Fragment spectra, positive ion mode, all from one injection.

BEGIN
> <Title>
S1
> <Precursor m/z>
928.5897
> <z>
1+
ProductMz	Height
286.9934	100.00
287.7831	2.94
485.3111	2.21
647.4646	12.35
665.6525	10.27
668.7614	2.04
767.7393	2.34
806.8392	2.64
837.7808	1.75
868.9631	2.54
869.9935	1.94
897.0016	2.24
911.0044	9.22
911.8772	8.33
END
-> Tentatively the lipid PI 40:6 (C49H83O13P, [M+NH4]+). This scan alone may not settle the call. Confidence 0.69. Retention time: 2933 s.
Peaks:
665.6525 C47H85O+
647.4646 C35H68O8P+
286.9934 C10H8O8P+

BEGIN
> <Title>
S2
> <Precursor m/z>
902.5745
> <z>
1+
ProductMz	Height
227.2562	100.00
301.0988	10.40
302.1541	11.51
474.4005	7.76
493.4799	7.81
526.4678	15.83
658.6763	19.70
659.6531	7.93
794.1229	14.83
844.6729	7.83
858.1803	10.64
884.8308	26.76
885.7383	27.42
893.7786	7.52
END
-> Best ion formula, uncertain: C47H85NO13P+. This ion alone may not settle the call. Much of the strong signal is not assigned to this ion. Retention time: 2938 s.

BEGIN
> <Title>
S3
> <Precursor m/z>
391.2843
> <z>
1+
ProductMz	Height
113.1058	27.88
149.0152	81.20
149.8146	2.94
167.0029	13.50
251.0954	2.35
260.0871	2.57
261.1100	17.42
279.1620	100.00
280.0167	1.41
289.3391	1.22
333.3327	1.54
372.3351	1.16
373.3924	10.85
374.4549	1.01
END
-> Best ion formula, uncertain: C24H39O4+. This scan alone may not settle the call. Much of the strong signal is not assigned to this ion. Retention time: 2939 s.

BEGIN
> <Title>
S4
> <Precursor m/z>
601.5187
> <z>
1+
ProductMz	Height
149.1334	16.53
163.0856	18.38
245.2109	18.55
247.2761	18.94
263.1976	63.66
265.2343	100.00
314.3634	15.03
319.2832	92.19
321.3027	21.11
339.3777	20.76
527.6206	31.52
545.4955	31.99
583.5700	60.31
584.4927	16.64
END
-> Best ion formula, uncertain: C39H69O4+. This scan alone may not settle the call. Retention time: 2940 s.

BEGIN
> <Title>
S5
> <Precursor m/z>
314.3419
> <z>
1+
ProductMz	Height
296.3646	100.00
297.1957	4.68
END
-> Best ion formula, uncertain: C20H44NO+. This scan alone may not settle the call. Retention time: 2941 s.

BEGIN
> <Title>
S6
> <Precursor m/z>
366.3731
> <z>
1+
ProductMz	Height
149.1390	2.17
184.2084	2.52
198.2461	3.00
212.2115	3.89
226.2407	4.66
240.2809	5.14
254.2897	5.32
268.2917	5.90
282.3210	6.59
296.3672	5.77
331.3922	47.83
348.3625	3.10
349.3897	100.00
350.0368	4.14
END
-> Ion formula C24H48NO+; adduct and structure open. This scan alone may not settle the call. Much of the strong signal is not assigned to this ion. Retention time: 2945 s.

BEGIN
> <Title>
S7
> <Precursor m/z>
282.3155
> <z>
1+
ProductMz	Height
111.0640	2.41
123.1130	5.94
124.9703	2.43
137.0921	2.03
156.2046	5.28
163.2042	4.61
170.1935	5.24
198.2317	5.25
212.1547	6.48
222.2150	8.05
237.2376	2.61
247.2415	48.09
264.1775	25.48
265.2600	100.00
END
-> Best ion formula, uncertain: C19H40N+. This scan alone may not settle the call. Retention time: 2953 s.

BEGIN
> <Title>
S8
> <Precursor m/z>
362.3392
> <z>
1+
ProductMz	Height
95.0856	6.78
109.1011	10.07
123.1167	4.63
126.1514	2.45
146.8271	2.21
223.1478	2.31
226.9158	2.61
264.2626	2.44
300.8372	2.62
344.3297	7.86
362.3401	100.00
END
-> Mass differences fit H2O to 344.3297. Candidate ion formulas, none certain: C24H44NO+ 0.86. Top candidate: [M+H]+ of C24H43NO. Under C24H44NO+: fragment formulas: 344.3297 C24H42N+, 123.1167 C9H15+, 109.1011 C8H13+, 95.0856 C7H11+. Retention time: 2953 s.

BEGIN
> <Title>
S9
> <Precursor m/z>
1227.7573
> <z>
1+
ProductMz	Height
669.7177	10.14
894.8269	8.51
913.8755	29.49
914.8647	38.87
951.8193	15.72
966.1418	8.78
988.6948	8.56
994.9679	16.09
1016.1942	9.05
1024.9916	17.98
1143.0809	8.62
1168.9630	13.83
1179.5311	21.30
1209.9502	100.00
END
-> Best ion formula, uncertain: C60H111N2O23+. This ion alone may not settle the call. Much of the strong signal is not assigned to this ion. Retention time: 2972 s.

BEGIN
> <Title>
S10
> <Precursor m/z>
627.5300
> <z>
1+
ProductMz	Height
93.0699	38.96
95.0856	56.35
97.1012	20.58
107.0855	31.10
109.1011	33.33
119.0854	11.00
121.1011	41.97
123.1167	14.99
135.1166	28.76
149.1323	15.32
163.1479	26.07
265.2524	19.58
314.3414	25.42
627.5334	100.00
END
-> Ion C41H71O4+, likely [M+H-H2O]+ of C41H72O5; structure open. Likely class: Glycerolipids. This scan alone may not settle the call. Confidence 0.84. Retention time: 2992 s.
Peaks:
627.5334 C41H71O4+ precursor
265.2524 C18H33O+
163.1479 C12H19+
149.1323 C11H17+
135.1166 C10H15+
123.1167 C9H15+
121.1011 C9H13+
119.0854 C9H11+
109.1011 C8H13+
107.0855 C8H11+
97.1012 C7H13+
95.0856 C7H11+
93.0699 C7H9+

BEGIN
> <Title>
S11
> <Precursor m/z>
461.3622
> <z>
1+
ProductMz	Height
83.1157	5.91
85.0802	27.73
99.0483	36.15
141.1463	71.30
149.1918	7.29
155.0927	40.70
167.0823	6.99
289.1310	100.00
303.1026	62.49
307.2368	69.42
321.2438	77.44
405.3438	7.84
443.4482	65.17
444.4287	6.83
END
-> Ion formula C29H49O4+; adduct and structure open. This scan alone may not settle the call. Much of the strong signal is not assigned to this ion. Retention time: 2996 s.

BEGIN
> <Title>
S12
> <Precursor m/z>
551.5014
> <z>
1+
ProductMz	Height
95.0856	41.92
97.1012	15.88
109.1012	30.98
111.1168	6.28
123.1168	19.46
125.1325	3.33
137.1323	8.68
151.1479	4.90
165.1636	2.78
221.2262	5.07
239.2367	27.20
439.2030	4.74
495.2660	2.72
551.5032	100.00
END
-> Ion formula C35H67O4+; adduct and structure open. Likely class: Glycerolipids. Confidence 1.00. Retention time: 3008 s.
Peaks:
551.5032 C35H67O4+ precursor
239.2367 C16H31O+
221.2262 C16H29+
165.1636 C12H21+
151.1479 C11H19+
137.1323 C10H17+
125.1325 C9H17+
123.1168 C9H15+
111.1168 C8H15+
109.1012 C8H13+
97.1012 C7H13+
95.0856 C7H11+

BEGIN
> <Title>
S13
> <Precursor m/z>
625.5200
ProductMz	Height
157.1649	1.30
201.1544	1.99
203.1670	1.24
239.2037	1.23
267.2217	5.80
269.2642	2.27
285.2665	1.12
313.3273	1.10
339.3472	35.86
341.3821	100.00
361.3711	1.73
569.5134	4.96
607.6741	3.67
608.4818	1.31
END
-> Ion formula C41H69O4+; adduct and structure open. This scan alone may not settle the call. Much of the strong signal is not assigned to this ion. Retention time: 3012 s.

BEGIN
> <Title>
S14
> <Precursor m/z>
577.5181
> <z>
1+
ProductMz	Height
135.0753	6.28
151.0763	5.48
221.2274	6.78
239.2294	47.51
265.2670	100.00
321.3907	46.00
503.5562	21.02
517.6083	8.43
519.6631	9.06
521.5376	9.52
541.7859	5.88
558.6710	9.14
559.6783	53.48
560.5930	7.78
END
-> Ion formula C37H69O4+; adduct and structure open. This scan alone may not settle the call. Retention time: 3026 s.

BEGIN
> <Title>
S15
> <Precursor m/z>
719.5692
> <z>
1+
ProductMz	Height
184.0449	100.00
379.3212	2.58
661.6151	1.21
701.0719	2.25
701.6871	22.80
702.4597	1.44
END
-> Best ion formula, uncertain: C39H80N2O7P+. Retention time: 3032 s.

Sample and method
Sample origin: Homo sapiens
Acquired on: LTQ Orbitrap Velos
Study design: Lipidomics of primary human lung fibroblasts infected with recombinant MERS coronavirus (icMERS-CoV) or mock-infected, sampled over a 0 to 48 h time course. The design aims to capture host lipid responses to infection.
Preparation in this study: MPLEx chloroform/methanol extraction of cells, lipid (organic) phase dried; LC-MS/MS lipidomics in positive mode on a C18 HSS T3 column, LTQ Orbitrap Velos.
This injection: material: primary lung fibroblasts; method: lipidomics LC-MS/MS, HSST3 column, positive mode; time: 24 h; treatment: icMERS-CoV infection
Title: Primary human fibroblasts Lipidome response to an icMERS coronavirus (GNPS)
